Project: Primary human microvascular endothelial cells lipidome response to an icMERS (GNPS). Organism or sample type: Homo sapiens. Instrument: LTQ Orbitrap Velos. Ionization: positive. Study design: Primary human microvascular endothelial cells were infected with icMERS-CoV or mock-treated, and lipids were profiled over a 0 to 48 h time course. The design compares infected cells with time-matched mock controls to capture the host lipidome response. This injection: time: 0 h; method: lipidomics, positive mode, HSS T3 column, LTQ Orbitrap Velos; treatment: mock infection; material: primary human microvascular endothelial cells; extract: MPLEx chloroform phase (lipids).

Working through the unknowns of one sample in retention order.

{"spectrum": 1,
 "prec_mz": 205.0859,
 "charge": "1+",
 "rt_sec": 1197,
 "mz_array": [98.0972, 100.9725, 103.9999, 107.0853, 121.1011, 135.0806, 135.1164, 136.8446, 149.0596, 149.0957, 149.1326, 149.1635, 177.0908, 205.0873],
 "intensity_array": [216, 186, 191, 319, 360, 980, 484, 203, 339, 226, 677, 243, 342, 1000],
 "assignment": ["", "", "", "C8H11+ loss of C4H2O3", "C9H13+ loss of C3O3", "C9H11O+ loss of C3H2O2", "", "", "C9H9O2+ loss of C3H4O", "C10H13O+ loss of C2O2", "", "", "C11H13O2+ loss of CO", "precursor"]}
Call: Ion formula C12H13O3+; adduct and structure open. This scan alone may not settle the call. Estimated probability 0.92.

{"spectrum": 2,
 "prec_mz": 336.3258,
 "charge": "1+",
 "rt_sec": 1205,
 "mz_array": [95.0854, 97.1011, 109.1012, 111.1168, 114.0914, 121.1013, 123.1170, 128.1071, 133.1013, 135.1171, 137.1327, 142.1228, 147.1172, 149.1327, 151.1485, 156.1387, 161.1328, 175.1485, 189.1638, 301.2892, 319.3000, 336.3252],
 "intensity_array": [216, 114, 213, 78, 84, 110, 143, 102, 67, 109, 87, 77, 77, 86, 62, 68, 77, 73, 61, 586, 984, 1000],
 "assignment": ["C7H11+", "C7H13+", "C8H13+", "C8H15+", "C6H12NO+", "C9H13+", "C9H15+", "C7H14NO+", "C10H13+", "C10H15+", "C10H17+ loss of C12H25NO", "C8H16NO+ loss of C14H26", "C11H15+ loss of C11H27NO", "C11H17+ loss of C11H25NO", "C11H19+ loss of C11H23NO", "C9H18NO+ loss of C13H24", "C12H17+ loss of C10H25NO", "C13H19+ loss of C9H23NO", "", "C22H37+ loss of H2O + NH3", "C22H39O+ loss of NH3", "precursor"]}
Call: Ion formula C22H42NO+; adduct and structure open. Estimated probability 0.99.

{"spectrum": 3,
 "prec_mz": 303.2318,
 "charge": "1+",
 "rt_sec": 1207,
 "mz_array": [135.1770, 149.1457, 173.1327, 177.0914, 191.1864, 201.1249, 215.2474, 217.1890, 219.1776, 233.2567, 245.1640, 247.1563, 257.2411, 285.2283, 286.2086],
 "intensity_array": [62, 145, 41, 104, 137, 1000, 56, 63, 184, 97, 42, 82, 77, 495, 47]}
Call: Best ion formula, uncertain: C20H31O2+. Some main peaks are unassigned, so the spectrum may be mixed.

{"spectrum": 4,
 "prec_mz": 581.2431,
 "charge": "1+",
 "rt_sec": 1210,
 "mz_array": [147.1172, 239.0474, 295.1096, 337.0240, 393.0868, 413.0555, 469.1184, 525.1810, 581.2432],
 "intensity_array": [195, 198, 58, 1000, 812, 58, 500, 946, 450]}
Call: Neutral losses: C4H8 to 525.1810. Small ions: 147.1172 C11H15+.

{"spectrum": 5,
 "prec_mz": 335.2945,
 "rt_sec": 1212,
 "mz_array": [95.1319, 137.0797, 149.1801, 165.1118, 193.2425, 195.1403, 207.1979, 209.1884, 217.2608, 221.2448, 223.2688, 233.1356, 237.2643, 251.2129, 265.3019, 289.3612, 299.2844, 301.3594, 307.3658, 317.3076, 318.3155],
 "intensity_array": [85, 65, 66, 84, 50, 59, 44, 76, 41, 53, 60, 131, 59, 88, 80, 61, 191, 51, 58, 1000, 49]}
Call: Ion formula C22H39O2+; adduct and structure open. This scan alone may not settle the call. Some main peaks are unassigned, so the spectrum may be mixed.

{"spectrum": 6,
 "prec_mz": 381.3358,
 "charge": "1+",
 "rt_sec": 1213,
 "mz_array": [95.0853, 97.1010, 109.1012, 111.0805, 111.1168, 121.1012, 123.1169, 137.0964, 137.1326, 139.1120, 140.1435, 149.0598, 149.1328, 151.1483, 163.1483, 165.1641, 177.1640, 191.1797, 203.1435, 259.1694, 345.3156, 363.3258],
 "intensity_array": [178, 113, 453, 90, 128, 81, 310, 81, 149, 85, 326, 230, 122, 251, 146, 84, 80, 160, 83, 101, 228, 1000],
 "assignment": ["C7H11+", "C7H13+", "C8H13+", "C7H11O+", "C8H15+", "C9H13+", "C9H15+", "C9H13O+", "C10H17+", "C9H15O+", "", "", "C11H17+", "C11H19+", "C12H19+", "C12H21+", "C13H21+", "C14H23+ loss of C10H22O3", "C14H19O+ loss of C10H26O2", "", "C24H41O+ loss of 2 H2O", "C24H43O2+ loss of H2O"]}
Call: Ion C24H45O3+, likely [M+H]+ of C24H44O3; structure open. Estimated probability 0.81.

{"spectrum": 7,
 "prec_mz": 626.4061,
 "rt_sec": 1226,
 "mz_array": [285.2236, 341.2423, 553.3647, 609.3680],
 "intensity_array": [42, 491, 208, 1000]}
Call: Ion formula C37H56NO7+; adduct and structure open. This scan alone may not settle the call.

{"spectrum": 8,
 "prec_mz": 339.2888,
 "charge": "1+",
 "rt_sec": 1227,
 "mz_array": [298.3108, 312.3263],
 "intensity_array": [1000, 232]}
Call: Ion formula C21H39O3+; adduct and structure open. This scan alone may not settle the call. Some main peaks are unassigned, so the spectrum may be mixed.
